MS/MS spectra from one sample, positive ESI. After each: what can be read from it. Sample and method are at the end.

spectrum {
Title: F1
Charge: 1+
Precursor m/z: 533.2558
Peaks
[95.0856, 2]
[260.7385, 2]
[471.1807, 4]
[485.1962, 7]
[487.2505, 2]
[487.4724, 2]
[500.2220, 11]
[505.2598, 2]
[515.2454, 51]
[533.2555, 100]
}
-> Ion C33H33N4O3+, likely [M+H]+ of C33H32N4O3; structure open. Estimated probability 0.79. Retention time: 14.7 min.
Peaks: m/z 95.0856 C7H11+; m/z 471.1807 C30H23N4O2+; m/z 485.1962 C31H25N4O2+; m/z 487.2505 C32H31N4O+; m/z 500.2220 C32H28N4O2+•; m/z 515.2454 C33H31N4O2+; m/z 533.2555 C33H33N4O3+ (precursor)

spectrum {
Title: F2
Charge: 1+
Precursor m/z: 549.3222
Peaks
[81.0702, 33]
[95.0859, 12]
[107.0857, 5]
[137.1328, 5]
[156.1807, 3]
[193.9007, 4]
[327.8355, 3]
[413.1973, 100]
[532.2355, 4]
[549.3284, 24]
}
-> Ranked ion formulas (unconfirmed): C34H45O6+ (62% of fragment height). If C34H45O6+: fragments: 413.1973 C24H29O6+, 137.1328 C10H17+, 107.0857 C8H11+, 95.0859 C7H11+, 81.0702 C6H9+. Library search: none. Retention time: 14.8 min.

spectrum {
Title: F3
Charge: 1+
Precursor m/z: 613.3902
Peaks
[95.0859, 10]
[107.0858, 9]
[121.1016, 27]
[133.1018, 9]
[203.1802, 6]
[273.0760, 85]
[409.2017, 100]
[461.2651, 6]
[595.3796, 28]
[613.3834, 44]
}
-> Neutral losses: H2O to 595.3796. Ranked ion formulas (unconfirmed): C40H53O5+ (90% of fragment height). If right, neutral C40H52O5, [M+H]+. If C40H53O5+: fragment formulas: 595.3796 C40H51O4+, 409.2017 C25H29O5+, 273.0760 C15H13O5+, 203.1802 C15H23+, 133.1018 C10H13+, 121.1016 C9H13+, 107.0858 C8H11+, 95.0859 C7H11+. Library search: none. Retention time: 15.2 min.

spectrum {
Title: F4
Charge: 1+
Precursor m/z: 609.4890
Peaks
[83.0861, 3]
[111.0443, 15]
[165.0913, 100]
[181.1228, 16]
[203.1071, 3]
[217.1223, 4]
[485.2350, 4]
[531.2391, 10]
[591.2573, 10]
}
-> Ion formula probably C40H65O4+. This scan alone may not settle the call. Estimated probability 0.90. Retention time: 15.3 min.
Peaks: m/z 111.0443 C6H7O2+; m/z 165.0913 C10H13O2+; m/z 181.1228 C11H17O2+; m/z 217.1223 C14H17O2+

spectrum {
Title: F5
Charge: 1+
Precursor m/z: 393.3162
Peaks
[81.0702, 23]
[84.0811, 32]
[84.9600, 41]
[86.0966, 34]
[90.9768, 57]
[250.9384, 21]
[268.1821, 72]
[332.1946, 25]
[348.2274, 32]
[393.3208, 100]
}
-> Fragments with one fitting formula: 86.0966 C5H12N+, 84.0811 C5H10N+, 81.0702 C6H9+. Formula: undetermined. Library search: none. Retention time: 15.5 min.

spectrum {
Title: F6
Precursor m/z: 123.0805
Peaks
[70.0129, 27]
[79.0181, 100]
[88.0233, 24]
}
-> Ion C8H11O+, likely [M+H]+ of C8H10O; structure open. Estimated probability 0.86. Retention time: 15.5 min.
Peaks: m/z 79.0181 C5H3O+
Structure candidates for C8H10O [M+H]+, most likely first: 4-Methylbenzyl alcohol, Cc1ccc(CO)cc1, p=0.26; none of these, p=0.74

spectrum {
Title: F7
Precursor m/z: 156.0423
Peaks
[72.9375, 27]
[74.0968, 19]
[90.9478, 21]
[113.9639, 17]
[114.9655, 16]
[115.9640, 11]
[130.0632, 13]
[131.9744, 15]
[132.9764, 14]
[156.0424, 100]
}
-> Likely inorganic or metal-containing ion. This scan alone may not settle the call. Estimated probability 0.78. Retention time: 15.7 min.

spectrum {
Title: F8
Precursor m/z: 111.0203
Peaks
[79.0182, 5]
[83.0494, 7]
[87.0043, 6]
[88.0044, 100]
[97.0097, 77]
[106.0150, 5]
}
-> Formula: undetermined. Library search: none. Retention time: 15.8 min.

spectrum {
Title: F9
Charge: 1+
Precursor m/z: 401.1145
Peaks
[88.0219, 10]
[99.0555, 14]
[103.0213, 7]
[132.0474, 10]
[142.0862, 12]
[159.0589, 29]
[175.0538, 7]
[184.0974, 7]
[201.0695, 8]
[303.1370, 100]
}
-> Tentatively S-acetylphosphopantotheine, CC(=O)SCCNC(=O)CCNC(=O)C(O)C(C)(C)COP(=O)(O)O or a related isomer (C13H25N2O8PS, [M+H]+). Estimated probability 0.53. Retention time: 15.8 min.
Peaks: m/z 88.0219 C3H6NS+; m/z 99.0555 C4H7N2O+; m/z 103.0213 C4H7OS+; m/z 132.0474 C5H10NOS+; m/z 142.0862 C7H12NO2+; m/z 159.0589 C6H11N2OS+; m/z 175.0538 C6H11N2O2S+; m/z 184.0974 C9H14NO3+; m/z 201.0695 C8H13N2O2S+; m/z 303.1370 C13H23N2O4S+
Structure candidates for C13H25N2O8PS [M+H]+, most likely first: S-acetylphosphopantotheine, CC(=O)SCCNC(=O)CCNC(=O)C(O)C(C)(C)COP(=O)(O)O, p=0.41; none of these, p=0.59

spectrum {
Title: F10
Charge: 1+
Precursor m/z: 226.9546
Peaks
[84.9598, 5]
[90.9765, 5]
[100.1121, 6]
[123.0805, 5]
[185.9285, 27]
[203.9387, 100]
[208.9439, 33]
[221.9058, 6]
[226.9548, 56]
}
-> Likely inorganic or metal-containing ion. Estimated probability 0.80. Retention time: 16.0 min.

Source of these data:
Species named by the depositors: Solanum lycopersicum
Mass spectrometer: Q Exactive
Method: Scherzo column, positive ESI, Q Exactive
Extract: methanol-water (1:1)
Material: soil
Study: Tomato Endophyte Positive Mode
